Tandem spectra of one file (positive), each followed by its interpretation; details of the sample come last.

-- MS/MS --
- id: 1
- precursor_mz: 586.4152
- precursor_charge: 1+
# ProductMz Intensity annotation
87.044 0.12 C4H7O2+
89.060 1.00 C4H9O2+
95.086 0.09 C7H11+
99.044 0.15 C5H7O2+
133.086 0.57
177.112 0.16 C8H17O4+
197.190 0.08 C13H25O+
207.174 0.08 C14H23O+
225.185 0.31 C14H25O2+
251.200 0.12 C16H27O2+
269.211 0.42 C16H29O3+
283.174 0.08 C12H27O7+
299.138 0.11
327.201 0.09 C14H31O8+
Result: Likely formula C28H56O11 ([M+NH4]+, ion C28H60NO11+). Observed at 307 s.

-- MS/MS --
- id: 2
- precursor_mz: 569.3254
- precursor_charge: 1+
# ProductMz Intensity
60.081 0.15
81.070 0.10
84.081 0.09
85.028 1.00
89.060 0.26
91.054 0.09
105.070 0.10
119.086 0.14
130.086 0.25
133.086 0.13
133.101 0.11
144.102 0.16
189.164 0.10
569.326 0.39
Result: Small ions: 144.102 C7H14NO2+, 130.086 C6H12NO2+, 119.086 C9H11+, 105.070 C8H9+, 91.054 C7H7+, 89.060 C4H9O2+, 85.028 C4H5O2+, 84.081 C5H10N+, 81.070 C6H9+, 60.081 C3H10N+. Formula: undetermined. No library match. Observed at 300 s.

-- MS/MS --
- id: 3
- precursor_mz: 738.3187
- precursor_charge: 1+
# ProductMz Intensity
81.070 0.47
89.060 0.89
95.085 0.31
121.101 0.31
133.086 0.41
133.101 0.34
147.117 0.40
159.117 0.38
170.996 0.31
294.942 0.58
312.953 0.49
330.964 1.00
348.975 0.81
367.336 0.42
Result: Formula candidates: C32H52NO18+ (92% of fragment height). Top candidate: [M+NH4]+ of C32H48O18. If C32H52NO18+: main product ions: 367.336 C27H43+, 330.964 C3H7O18+, 312.953 C3H5O17+, 294.942 C3H3O16+, 159.117 C12H15+, 147.117 C11H15+, 121.101 C9H13+, 95.085 C7H11+, 89.060 C4H9O2+, 81.070 C6H9+. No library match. Observed at 300 s.

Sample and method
Organism: Homo sapiens
Acquired on: Q Exactive
Study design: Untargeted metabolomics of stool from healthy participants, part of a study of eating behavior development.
Material: stool
Method: C18 RP-UHPLC, Q Exactive, positive mode
Extract: ethanol-water (9:1)
Clinical group: healthy
Data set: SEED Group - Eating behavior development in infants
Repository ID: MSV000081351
